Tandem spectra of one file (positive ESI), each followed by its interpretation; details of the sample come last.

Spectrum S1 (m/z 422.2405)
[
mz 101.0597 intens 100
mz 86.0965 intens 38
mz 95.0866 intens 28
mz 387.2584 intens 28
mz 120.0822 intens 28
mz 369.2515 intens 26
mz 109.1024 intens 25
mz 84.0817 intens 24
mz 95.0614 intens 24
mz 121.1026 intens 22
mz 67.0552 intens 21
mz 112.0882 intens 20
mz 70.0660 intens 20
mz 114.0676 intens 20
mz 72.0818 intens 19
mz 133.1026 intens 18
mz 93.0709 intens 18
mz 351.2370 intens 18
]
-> Ion formula probably C25H32N3O3+. This spectrum alone may not be enough to confirm it. It comes off at 3.6 min.

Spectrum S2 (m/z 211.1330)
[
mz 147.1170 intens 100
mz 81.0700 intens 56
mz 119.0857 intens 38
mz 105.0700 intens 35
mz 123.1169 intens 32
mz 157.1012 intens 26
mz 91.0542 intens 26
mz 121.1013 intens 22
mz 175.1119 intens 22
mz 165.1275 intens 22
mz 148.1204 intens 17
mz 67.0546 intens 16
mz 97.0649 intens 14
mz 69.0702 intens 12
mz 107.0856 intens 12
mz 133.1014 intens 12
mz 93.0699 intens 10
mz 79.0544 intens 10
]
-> A weak lead: FA 12:2;O2, C12H20O4, [M+H-H2O]+. It comes off at 3.6 min.

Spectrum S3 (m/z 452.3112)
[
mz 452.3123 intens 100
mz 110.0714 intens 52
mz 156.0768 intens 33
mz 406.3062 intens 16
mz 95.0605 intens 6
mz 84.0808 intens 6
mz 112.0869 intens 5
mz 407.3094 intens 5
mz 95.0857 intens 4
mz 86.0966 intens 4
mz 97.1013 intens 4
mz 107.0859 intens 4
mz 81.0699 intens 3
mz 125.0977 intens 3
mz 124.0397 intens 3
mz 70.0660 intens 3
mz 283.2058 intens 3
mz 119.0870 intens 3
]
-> Ion C24H42N3O5+, likely [M+H]+ of C24H41N3O5; structure open. It comes off at 3.6 min.
Ranked candidates for C24H41N3O5 [M+H]+: O=C(O)CCCCCCCCCCCCCCCCC(=O)NC(Cc1cnc[nH]1)C(=O)O (in silico) 0.12 | O=C(CCCCCCCC1OC1CCCCCCCCO)NC(Cc1cnc[nH]1)C(=O)O (in silico) 0.04 | other 0.84

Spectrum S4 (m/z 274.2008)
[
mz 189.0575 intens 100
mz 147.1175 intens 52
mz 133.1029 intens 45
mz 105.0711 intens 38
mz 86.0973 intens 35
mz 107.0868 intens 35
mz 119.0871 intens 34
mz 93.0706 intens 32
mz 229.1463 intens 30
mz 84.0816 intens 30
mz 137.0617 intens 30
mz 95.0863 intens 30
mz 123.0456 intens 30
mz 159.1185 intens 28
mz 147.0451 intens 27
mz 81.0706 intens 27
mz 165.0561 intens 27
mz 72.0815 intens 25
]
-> Ion formula probably C14H28NO4+. It comes off at 3.6 min.

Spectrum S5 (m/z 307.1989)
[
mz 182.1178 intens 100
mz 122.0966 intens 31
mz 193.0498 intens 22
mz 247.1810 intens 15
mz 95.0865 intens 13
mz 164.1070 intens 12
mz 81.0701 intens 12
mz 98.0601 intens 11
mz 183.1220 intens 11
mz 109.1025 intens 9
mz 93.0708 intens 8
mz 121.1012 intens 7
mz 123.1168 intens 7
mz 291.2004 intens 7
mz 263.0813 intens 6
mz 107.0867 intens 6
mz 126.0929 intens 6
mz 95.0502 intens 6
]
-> Ion formula probably C17H27N2O3+. This scan alone may not settle the call. It comes off at 3.6 min.

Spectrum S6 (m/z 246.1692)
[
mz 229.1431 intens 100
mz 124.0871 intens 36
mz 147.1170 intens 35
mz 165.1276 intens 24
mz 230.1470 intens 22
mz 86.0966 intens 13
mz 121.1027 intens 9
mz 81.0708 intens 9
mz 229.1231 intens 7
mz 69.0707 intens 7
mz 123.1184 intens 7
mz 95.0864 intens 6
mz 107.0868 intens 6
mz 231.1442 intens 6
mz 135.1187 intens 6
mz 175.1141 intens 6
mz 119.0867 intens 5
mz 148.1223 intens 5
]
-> A weak lead: FA 12:2;O2, C12H20O4, [M+NH4]+. It comes off at 3.6 min.

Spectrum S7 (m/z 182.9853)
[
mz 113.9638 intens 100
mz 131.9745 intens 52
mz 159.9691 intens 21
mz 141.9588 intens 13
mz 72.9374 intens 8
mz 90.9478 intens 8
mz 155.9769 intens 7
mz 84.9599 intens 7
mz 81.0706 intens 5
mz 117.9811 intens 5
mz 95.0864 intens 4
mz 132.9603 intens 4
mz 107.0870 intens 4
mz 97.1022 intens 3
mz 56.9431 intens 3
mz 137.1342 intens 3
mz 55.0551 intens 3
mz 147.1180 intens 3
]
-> Likely inorganic or metal-containing ion. It comes off at 3.6 min.

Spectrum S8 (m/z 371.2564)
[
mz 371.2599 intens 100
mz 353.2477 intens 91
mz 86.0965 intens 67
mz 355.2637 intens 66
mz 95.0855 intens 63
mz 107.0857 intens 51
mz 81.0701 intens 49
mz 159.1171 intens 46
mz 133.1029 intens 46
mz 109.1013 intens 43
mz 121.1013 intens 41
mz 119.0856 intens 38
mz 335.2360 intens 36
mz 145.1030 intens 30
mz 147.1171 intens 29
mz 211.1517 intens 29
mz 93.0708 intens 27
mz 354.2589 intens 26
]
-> Neutral losses: H2O to 353.2477, 2 H2O to 335.2360. By mass alone: 107.0857 C8H11+, 95.0855 C7H11+, 86.0965 C5H12N+. It comes off at 3.6 min.

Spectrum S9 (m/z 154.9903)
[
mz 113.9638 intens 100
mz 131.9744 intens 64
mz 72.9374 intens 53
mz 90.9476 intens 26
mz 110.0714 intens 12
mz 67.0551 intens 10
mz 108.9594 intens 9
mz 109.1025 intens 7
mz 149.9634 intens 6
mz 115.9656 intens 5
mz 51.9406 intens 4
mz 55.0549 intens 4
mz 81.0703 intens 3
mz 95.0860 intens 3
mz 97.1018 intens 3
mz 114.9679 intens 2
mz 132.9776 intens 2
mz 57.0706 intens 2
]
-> Likely inorganic or metal-containing ion. It comes off at 3.6 min.

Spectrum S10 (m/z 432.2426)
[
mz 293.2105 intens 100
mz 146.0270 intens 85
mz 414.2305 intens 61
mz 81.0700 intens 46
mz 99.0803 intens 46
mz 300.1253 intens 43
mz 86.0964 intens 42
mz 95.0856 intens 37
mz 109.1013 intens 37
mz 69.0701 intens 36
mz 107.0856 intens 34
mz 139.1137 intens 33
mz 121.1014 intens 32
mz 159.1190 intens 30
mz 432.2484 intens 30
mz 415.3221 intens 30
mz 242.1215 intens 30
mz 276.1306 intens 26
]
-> Ion C21H38NO6S+, likely [M+H]+ of C21H37NO6S; structure open. It comes off at 3.6 min.

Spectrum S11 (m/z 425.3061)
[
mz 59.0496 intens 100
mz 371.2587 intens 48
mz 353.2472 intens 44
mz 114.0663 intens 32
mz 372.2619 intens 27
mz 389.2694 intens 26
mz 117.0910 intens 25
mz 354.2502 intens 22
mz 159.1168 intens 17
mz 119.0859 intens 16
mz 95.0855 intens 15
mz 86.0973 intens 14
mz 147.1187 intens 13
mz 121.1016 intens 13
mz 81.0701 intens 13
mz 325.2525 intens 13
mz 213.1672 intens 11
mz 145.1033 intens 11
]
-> Ion C24H42NO5+, likely [M+NH4]+ of C24H38O5; structure open. The selected precursor is its M+1 isotope peak. It comes off at 3.6 min.

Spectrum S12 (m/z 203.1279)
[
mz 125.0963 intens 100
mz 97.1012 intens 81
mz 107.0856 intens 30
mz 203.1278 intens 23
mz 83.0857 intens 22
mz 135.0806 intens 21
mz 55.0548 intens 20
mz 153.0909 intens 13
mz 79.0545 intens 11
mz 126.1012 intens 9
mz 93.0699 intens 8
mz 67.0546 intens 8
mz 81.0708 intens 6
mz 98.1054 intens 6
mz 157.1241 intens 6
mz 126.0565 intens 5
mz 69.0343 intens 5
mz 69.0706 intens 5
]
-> Tentatively COC(=O)CCCCCCCC(=O)O (C10H18O4, [M+H]+). It comes off at 3.7 min.
Ranked candidates for C10H18O4 [M+H]+: COC(=O)CCCCCCCC(=O)O 0.66 | Sebacic acid, O=C(O)CCCCCCCCC(=O)O 0.09 | other 0.25

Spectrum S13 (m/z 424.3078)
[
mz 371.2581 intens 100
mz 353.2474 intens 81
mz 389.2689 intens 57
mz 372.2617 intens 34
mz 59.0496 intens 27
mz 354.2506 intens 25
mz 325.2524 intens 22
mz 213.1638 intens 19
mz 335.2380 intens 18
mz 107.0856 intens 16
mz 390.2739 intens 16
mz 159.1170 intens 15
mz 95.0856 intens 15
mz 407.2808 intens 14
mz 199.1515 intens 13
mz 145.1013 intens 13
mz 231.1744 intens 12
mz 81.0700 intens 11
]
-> [M+NH4]+ of C24H38O5; probably 3-alpha-7-beta-12-keto, CC(CCC(=O)O)C1CCC2C3C(O)CC4CC(O)CCC4(C)C3CC(=O)C12C or a near isomer. It comes off at 3.7 min.
Ranked candidates for C24H38O5 [M+NH4]+: 3-alpha-7-beta-12-keto, CC(CCC(=O)O)C1CCC2C3C(O)CC4CC(O)CCC4(C)C3CC(=O)C12C 0.47 | CC(CCC(=O)O)C1CCC2C3C(=O)C(O)C4CC(O)CCC4(C)C3CCC12C 0.05 | 3alpha,12beta-Dihydroxy-11-oxo-5beta-cholan-24-oic Acid, CC(CCC(=O)O)C1CCC2C3CCC4CC(O)CCC4(C)C3C(=O)C(O)C12C 0.04 | CC(CCC(=O)O)C1CCC2C3OC(=O)CC4CC(O)CCC4(C)C3CCC12C 0.03 | CC(CCC(=O)O)C1CC(=O)C2C3CCC4CC(O)CCC4(C)C3CC(O)C12C 0.03 | other 0.38

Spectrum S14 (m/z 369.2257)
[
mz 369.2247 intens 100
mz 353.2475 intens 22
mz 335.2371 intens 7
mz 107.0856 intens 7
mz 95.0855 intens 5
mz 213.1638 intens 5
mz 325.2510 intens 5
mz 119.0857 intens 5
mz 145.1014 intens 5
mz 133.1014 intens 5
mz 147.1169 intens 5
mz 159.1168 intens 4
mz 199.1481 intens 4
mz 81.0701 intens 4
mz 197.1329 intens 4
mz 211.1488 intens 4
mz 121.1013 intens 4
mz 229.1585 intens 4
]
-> Composition C20H33O6+; not identified further. Another ion of the same compound would help confirm this. It comes off at 3.7 min.

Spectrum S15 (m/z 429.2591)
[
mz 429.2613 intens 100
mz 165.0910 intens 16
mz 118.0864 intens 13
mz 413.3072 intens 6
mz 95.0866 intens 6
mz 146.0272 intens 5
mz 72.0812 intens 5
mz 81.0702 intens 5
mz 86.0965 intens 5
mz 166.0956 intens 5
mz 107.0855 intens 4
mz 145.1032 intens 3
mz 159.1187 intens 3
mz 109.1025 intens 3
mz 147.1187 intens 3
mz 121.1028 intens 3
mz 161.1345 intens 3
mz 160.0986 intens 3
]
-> By mass alone: 118.0864 C5H12NO2+, 95.0866 C7H11+, 72.0812 C4H10N+. It comes off at 3.7 min.

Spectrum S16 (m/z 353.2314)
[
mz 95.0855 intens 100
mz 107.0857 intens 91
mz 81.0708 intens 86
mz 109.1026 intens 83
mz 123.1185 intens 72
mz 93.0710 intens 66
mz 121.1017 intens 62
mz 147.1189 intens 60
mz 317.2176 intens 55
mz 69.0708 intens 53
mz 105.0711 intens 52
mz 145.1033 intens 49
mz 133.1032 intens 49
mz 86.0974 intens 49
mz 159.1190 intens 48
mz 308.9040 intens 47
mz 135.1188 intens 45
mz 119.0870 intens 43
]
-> By mass alone: 107.0857 C8H11+, 95.0855 C7H11+, 81.0708 C6H9+. It comes off at 3.7 min.

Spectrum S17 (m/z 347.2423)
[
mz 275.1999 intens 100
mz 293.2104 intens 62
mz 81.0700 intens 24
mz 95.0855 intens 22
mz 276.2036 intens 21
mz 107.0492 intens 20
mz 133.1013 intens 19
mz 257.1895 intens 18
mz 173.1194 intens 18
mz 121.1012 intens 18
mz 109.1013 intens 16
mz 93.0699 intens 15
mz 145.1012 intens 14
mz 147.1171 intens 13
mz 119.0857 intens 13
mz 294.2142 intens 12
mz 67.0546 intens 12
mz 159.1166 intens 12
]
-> Ion C18H35O6+, likely [M+H]+ of C18H34O6; structure open. Class: Fatty Acyls. It comes off at 3.7 min.
Ranked candidates for C18H34O6 [M+H]+: Phloionic acid, O=C(O)CCCCCCCC(O)C(O)CCCCCCCC(=O)O 0.30 | other 0.70

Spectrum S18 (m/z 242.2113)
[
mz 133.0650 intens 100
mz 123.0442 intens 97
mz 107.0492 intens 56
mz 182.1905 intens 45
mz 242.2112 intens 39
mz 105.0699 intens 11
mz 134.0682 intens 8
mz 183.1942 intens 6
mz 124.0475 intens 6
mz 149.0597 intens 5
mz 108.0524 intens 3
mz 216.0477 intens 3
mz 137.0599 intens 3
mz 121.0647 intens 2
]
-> Ion C14H28NO2+, likely [M+H]+ of C14H27NO2; structure open. It comes off at 3.7 min.

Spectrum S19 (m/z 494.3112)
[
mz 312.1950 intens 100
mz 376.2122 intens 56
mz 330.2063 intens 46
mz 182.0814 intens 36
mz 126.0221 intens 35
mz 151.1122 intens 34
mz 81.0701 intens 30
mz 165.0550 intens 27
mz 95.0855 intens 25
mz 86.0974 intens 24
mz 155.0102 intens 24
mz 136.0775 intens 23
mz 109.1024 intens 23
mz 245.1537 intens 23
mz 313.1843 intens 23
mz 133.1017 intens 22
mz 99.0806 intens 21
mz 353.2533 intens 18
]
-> Ion formula probably C27H44NO7+. This scan alone may not settle the call. It comes off at 3.7 min.

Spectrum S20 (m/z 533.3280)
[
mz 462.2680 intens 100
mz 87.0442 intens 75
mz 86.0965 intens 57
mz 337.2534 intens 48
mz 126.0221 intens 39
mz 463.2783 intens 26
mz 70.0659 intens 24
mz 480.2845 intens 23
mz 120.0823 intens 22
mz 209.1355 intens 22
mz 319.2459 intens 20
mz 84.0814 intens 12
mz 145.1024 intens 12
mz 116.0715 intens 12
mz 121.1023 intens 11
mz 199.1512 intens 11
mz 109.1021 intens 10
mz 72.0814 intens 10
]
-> Tentatively Taurocholic acid, CC(CCC(=O)NCCS(=O)(=O)O)C1CCC2C3C(O)CC4CC(O)CCC4(C)C3CC(O)C12C or a related isomer (C26H45NO7S, [M+NH4]+). It comes off at 3.7 min.

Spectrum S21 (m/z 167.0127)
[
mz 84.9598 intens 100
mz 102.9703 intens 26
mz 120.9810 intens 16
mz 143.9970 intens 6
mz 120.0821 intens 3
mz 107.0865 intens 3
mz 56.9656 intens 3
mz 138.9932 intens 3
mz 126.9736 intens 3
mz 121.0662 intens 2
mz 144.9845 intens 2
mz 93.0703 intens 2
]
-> Likely inorganic or metal-containing ion. It comes off at 3.7 min.

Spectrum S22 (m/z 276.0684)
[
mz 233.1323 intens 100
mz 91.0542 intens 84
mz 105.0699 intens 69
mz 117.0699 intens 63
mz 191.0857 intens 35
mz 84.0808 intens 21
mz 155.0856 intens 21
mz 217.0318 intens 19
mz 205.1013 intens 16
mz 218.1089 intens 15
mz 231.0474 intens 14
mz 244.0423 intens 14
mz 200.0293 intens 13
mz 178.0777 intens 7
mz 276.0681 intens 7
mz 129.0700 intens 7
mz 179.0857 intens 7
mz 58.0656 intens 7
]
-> Ion formula probably C14H14NO3S+. This scan alone may not settle the call. It comes off at 3.7 min.

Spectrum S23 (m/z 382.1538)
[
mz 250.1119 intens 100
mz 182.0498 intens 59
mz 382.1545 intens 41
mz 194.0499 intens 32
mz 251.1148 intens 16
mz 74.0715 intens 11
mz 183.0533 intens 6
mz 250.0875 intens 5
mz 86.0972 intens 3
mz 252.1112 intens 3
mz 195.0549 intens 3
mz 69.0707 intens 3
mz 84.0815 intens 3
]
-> Likely CSc1nc(NCC=C(C)C)c2ncn(C3OC(CO)C(O)C3O)c2n1 (C16H23N5O4S, [M+H]+). It comes off at 3.8 min.
Ranked candidates for C16H23N5O4S [M+H]+: CSc1nc(NCC=C(C)C)c2ncn(C3OC(CO)C(O)C3O)c2n1 0.74 | other 0.26

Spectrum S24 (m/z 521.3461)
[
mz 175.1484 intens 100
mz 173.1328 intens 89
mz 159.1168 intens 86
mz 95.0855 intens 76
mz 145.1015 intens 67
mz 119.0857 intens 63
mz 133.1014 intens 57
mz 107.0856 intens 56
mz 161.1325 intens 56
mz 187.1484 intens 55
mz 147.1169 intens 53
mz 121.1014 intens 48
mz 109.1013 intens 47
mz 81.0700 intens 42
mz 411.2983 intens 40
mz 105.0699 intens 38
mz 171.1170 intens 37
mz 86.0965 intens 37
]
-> By mass alone: 173.1328 C13H17+, 159.1168 C12H15+, 95.0855 C7H11+. It comes off at 3.8 min.

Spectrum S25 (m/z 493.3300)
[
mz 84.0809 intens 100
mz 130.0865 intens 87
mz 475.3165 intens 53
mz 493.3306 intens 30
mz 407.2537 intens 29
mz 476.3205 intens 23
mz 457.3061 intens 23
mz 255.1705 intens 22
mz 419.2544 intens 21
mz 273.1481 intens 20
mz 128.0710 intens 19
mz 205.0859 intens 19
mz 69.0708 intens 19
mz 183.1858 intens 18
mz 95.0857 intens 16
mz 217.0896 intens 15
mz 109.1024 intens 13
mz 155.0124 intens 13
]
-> Ion C27H45N2O6+, likely [M+H]+ of C27H44N2O6; structure open. It comes off at 3.8 min.

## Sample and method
Source: Mus musculus
Acquired on: Q-Exactive
Preparation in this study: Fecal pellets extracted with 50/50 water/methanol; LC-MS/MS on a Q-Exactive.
This injection: latitude and longitude as deposited: 32.84 N, 117.26 W; medium: high-fat diet; dose: 8 weeks; extract: 50/50 water/methanol; time: collection 1; treatment: intermittent hypoxia (IHH); cage: 2; setting: In chamber; genotype: LDLR knockout; material: feces
Title: Mouse Fecal Metabolites
Repository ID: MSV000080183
